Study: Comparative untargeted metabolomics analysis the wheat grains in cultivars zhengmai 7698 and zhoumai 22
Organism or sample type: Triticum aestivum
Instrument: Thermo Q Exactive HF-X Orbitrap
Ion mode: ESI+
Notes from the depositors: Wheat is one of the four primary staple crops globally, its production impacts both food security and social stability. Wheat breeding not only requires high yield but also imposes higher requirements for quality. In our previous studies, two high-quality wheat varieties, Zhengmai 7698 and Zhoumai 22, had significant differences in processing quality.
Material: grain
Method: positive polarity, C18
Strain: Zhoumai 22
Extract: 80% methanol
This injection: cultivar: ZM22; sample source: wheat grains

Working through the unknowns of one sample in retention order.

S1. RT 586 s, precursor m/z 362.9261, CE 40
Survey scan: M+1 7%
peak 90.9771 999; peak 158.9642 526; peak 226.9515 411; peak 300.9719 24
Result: Likely inorganic or metal-containing ion. Estimated probability 0.80.

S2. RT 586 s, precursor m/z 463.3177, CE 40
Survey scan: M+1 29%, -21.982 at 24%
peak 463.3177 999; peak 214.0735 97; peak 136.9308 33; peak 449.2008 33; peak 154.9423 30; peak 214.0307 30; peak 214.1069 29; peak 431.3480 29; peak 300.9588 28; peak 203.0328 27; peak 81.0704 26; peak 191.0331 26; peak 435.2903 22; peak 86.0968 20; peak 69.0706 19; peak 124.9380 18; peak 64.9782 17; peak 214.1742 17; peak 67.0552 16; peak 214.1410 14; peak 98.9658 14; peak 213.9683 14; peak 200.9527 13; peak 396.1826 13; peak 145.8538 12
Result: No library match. No confident formula. Small ions: 86.0968 C5H12N+, 81.0704 C6H9+, 69.0706 C5H9+.

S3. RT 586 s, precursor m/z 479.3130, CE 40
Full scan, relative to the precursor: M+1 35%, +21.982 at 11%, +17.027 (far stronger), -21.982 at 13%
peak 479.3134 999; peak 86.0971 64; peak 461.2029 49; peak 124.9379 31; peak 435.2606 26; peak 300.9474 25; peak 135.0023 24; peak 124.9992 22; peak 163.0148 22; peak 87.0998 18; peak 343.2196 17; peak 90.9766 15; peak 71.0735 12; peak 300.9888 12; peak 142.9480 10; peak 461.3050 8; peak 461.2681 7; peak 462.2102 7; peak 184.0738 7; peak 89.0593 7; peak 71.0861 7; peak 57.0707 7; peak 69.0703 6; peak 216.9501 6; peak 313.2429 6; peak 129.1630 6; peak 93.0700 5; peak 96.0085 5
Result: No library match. No confident formula. Neutral losses: H2O to 461.3050. Small ions: 96.0085 C4H2NO2+, 93.0700 C7H9+, 86.0971 C5H12N+, 71.0861 C5H11+, 69.0703 C5H9+, 57.0707 C4H9+.

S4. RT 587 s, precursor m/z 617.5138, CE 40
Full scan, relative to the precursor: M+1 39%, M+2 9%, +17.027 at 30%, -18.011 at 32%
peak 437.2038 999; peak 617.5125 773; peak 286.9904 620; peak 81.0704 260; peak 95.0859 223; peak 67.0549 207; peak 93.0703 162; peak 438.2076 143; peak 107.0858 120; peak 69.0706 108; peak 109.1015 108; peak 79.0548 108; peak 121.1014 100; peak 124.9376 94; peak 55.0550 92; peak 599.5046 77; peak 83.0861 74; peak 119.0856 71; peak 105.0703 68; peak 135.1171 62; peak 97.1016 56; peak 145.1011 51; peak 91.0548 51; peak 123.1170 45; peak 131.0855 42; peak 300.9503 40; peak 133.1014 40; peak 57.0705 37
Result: Tentative composition C39H69O5+.

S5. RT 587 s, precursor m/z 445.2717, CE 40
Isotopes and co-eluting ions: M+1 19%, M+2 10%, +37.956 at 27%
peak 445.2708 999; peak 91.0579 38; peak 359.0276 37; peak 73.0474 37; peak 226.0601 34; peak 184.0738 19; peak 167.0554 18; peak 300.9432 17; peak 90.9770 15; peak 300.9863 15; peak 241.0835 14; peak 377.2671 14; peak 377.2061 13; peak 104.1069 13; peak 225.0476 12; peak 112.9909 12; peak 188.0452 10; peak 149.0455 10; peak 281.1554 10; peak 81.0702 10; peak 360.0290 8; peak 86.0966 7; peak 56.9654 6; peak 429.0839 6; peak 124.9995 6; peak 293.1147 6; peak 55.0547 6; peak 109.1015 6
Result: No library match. No confident formula. Small ions: 109.1015 C8H13+, 104.1069 C5H14NO+, 86.0966 C5H12N+, 81.0702 C6H9+, 55.0547 C4H7+.

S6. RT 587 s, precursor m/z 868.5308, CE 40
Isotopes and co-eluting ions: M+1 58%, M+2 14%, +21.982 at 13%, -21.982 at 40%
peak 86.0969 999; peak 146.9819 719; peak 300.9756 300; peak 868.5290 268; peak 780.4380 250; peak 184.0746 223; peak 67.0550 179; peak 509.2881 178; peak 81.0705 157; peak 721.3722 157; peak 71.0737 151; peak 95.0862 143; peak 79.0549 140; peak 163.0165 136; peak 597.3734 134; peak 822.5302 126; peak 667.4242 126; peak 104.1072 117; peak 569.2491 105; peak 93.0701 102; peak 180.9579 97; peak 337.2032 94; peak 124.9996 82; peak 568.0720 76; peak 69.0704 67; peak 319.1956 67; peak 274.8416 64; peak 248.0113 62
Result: Tentatively the lipid PC 36:4;O4 (C44H80NO12P, [M+Na]+). Estimated probability 0.53.
Peaks: m/z 67.0550 C5H7+; m/z 69.0704 C5H9+; m/z 79.0549 C6H7+; m/z 81.0705 C6H9+; m/z 86.0969 C5H12N+; m/z 93.0701 C7H9+; m/z 95.0862 C7H11+; m/z 104.1072 C5H14NO+; m/z 146.9819 C2H5NaO4P+; m/z 300.9756 C10H6O9P+; m/z 337.2032 C19H29O5+; m/z 569.2491 C26H43NaO10P+; m/z 667.4242 C36H62NO8P+•; m/z 822.5302 C43H78NNaO10P+ (loss of CH2O2); m/z 868.5290 precursor

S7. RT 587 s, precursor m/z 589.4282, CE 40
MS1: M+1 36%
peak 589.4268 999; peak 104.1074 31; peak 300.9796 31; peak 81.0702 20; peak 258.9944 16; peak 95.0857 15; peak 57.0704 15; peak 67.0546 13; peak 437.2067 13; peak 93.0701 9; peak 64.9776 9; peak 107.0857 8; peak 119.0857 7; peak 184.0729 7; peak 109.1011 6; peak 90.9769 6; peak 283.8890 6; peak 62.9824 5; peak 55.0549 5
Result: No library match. No confident formula. Small ions: 119.0857 C9H11+, 109.1011 C8H13+, 107.0857 C8H11+, 104.1074 C5H14NO+, 95.0857 C7H11+, 93.0701 C7H9+, 81.0702 C6H9+, 67.0546 C5H7+, 57.0704 C4H9+, 55.0549 C4H7+.

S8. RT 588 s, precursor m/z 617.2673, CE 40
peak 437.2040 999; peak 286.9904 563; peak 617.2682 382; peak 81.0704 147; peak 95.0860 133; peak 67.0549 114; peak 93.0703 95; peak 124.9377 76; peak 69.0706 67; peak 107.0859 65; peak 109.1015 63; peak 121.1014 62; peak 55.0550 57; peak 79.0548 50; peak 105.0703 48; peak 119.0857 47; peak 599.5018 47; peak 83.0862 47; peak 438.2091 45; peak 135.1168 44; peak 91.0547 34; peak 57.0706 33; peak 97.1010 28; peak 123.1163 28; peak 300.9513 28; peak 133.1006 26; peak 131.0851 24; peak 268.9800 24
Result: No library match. No confident formula. Neutral losses: C6H12O6 to 437.2040. Small ions: 121.1014 C9H13+, 109.1015 C8H13+, 107.0859 C8H11+, 95.0860 C7H11+, 93.0703 C7H9+, 81.0704 C6H9+, 69.0706 C5H9+, 67.0549 C5H7+, 55.0550 C4H7+. The spectrum may be mixed.

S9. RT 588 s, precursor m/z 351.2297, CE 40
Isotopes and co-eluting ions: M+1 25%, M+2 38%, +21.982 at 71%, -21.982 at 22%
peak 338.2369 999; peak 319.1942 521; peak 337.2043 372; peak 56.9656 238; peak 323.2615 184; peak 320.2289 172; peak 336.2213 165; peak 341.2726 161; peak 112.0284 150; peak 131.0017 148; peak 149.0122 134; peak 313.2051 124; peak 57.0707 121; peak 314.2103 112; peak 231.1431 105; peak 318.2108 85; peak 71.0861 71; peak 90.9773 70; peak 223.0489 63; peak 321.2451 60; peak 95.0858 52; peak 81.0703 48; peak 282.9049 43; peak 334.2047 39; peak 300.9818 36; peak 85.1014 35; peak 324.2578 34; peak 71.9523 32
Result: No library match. No confident formula. Small ions: 95.0858 C7H11+, 71.0861 C5H11+, 57.0707 C4H9+.

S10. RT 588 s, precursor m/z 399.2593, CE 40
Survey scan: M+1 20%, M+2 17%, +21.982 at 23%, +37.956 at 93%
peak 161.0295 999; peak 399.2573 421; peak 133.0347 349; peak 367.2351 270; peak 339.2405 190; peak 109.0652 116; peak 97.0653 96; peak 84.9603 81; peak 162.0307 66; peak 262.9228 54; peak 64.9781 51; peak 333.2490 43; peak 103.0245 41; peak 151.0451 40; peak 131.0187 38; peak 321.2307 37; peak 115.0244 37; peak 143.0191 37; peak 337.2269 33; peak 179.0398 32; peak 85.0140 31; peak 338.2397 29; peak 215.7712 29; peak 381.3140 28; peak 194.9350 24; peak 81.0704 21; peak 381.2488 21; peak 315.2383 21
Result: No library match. No confident formula. Neutral losses: CH4O to 367.2351. Small ions: 109.0652 C7H9O+, 97.0653 C6H9O+.

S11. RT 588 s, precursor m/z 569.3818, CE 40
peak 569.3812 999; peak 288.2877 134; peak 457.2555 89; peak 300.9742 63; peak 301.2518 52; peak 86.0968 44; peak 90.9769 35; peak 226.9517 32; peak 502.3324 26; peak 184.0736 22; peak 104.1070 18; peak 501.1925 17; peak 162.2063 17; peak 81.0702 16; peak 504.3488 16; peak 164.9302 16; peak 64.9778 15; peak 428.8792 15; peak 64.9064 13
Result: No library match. No confident formula. Small ions: 104.1070 C5H14NO+, 86.0968 C5H12N+, 81.0702 C6H9+.

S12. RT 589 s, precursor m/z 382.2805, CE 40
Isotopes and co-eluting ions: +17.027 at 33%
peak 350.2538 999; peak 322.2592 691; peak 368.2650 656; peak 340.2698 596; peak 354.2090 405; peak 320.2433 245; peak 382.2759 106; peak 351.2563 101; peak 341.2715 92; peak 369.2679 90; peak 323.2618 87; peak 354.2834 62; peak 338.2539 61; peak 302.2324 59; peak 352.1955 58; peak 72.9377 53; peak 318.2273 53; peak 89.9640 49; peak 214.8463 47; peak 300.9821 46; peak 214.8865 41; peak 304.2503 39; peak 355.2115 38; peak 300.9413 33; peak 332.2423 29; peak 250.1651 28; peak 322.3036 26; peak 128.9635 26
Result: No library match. Formula candidates: C18H40NO7+ (score 0.58, explains 48%). The first would be C18H36O7 as [M+NH4]+. Under C18H40NO7+: assigned ions: 368.2650 C17H38NO7+, 350.2538 C17H36NO6+, 338.2539 C16H36NO6+, 322.2592 C16H36NO5+, 320.2433 C16H34NO5+, 318.2273 C16H32NO5+, 302.2324 C16H32NO4+. Neutral losses: C2H2O to 340.2698, C2H4O2 to 322.2592.

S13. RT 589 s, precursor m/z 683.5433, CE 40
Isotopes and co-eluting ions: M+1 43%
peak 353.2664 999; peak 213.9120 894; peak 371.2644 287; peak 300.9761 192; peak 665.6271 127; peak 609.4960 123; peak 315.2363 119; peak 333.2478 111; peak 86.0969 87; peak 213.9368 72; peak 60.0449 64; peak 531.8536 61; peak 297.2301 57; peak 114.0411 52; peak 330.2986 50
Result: Tentative composition C38H76NaO8+. This scan alone may not settle the call. Some main peaks are unassigned, so the spectrum may be mixed.

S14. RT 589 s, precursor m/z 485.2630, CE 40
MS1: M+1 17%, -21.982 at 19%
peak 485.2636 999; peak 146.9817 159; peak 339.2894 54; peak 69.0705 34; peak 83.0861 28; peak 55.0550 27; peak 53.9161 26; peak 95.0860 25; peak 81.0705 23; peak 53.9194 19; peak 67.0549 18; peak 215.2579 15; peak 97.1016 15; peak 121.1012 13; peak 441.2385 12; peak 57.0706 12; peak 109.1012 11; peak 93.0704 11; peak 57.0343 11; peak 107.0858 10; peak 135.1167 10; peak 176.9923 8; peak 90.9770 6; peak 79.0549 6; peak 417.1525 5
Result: Tentative composition C23H43NaO7P+. Estimated probability 0.61.
Peaks: m/z 55.0550 C4H7+; m/z 57.0343 C3H5O+; m/z 57.0706 C4H9+; m/z 67.0549 C5H7+; m/z 69.0705 C5H9+; m/z 81.0705 C6H9+; m/z 83.0861 C6H11+; m/z 93.0704 C7H9+; m/z 95.0860 C7H11+; m/z 97.1016 C7H13+; m/z 107.0858 C8H11+; m/z 109.1012 C8H13+; m/z 121.1012 C9H13+; m/z 135.1167 C10H15+; m/z 146.9817 C2H5NaO4P+; m/z 176.9923 C3H7NaO5P+; m/z 339.2894 C21H39O3+ (loss of C2H4NaO4P); m/z 441.2385 C21H39NaO6P+ (loss of C2H4O); m/z 485.2636 precursor
Chance of each structure for C23H43O7P [M+Na]+: 0.13 CCCCCCCCC=CCCCCCCCC(=O)OCC(O)COP1(=O)OCCO1 (in silico); 0.87 none of these

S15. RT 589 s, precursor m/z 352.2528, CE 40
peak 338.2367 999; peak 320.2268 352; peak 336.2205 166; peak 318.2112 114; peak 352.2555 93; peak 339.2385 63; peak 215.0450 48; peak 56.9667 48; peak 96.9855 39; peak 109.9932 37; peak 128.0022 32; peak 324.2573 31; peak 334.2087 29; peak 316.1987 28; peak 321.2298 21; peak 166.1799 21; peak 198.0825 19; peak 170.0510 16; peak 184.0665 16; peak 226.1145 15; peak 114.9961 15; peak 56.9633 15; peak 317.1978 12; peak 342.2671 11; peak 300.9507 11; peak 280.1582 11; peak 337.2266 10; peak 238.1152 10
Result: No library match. Formula candidates: C17H38NO4S+ (score 0.23, explains 50%). Neutral losses: CH4O to 320.2268.

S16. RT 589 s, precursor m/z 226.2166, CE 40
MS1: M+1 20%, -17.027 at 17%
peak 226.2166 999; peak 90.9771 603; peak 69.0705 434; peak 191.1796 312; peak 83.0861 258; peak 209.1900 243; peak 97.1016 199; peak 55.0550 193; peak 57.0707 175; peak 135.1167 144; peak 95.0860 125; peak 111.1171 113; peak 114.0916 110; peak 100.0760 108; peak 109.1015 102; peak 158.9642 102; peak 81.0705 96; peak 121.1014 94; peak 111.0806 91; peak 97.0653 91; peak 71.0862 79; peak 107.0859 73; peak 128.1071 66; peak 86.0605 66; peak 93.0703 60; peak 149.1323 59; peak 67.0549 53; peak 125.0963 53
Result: Composition C14H28NO+; not identified further. Likely class: Fatty Acyls. Estimated probability 1.00.
Peaks: m/z 55.0550 C4H7+ (loss of C10H21NO); m/z 57.0707 C4H9+ (loss of C10H19NO); m/z 67.0549 C5H7+ (loss of C9H21NO); m/z 69.0705 C5H9+ (loss of C9H19NO); m/z 71.0862 C5H11+ (loss of C9H17NO); m/z 81.0705 C6H9+ (loss of C8H19NO); m/z 83.0861 C6H11+ (loss of C8H17NO); m/z 86.0605 C4H8NO+ (loss of C10H20); m/z 93.0703 C7H9+ (loss of C7H19NO); m/z 95.0860 C7H11+ (loss of C7H17NO); m/z 97.0653 C6H9O+ (loss of C8H19N); m/z 97.1016 C7H13+ (loss of C7H15NO); m/z 100.0760 C5H10NO+ (loss of C9H18); m/z 107.0859 C8H11+ (loss of C6H17NO); m/z 109.1015 C8H13+ (loss of C6H15NO); m/z 111.0806 C7H11O+ (loss of C7H17N); m/z 111.1171 C8H15+ (loss of C6H13NO); m/z 114.0916 C6H12NO+ (loss of C8H16); m/z 121.1014 C9H13+ (loss of C5H15NO); m/z 125.0963 C8H13O+ (loss of C6H15N); m/z 128.1071 C7H14NO+ (loss of C7H14); m/z 149.1323 C11H17+ (loss of C3H11NO); m/z 191.1796 C14H23+ (loss of H2O + NH3); m/z 209.1900 C14H25O+ (loss of NH3); m/z 226.2166 precursor

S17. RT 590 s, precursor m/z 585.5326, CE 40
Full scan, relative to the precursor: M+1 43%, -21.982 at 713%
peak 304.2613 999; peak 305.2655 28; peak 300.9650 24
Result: Tentative composition C36H70N2NaO2+. Estimated probability 0.89.
Peaks: m/z 304.2613 C18H35NNaO+

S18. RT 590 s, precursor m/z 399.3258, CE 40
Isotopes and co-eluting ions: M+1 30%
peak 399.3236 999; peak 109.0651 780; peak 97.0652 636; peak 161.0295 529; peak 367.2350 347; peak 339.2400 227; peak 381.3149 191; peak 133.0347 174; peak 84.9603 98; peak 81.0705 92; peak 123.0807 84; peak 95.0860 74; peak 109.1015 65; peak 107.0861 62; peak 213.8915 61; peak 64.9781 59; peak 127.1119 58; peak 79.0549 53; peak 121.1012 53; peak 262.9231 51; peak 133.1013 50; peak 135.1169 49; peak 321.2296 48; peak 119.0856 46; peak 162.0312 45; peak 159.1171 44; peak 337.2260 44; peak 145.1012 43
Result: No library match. No confident formula. Small ions: 159.1171 C12H15+, 145.1012 C11H13+, 135.1169 C10H15+, 133.1013 C10H13+, 127.1119 C8H15O+, 123.0807 C8H11O+, 121.1012 C9H13+, 119.0856 C9H11+, 109.1015 C8H13+, 109.0651 C7H9O+, 107.0861 C8H11+, 97.0652 C6H9O+, 95.0860 C7H11+, 81.0705 C6H9+, 79.0549 C6H7+.

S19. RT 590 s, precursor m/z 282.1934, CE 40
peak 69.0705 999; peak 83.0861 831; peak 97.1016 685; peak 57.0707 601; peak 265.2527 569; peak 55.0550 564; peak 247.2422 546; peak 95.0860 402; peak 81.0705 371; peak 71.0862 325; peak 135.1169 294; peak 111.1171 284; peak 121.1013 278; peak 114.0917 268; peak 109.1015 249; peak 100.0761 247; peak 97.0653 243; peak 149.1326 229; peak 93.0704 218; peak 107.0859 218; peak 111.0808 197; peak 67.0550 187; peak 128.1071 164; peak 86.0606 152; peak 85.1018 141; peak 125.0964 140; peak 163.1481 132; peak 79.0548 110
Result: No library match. No confident formula. Small ions: 163.1481 C12H19+, 149.1326 C11H17+, 135.1169 C10H15+, 121.1013 C9H13+, 111.1171 C8H15+, 109.1015 C8H13+, 107.0859 C8H11+, 97.1016 C7H13+, 95.0860 C7H11+, 93.0704 C7H9+, 85.1018 C6H13+, 83.0861 C6H11+, 81.0705 C6H9+, 79.0548 C6H7+, 71.0862 C5H11+, 69.0705 C5H9+, 67.0550 C5H7+, 57.0707 C4H9+, 55.0550 C4H7+. The spectrum may be mixed.
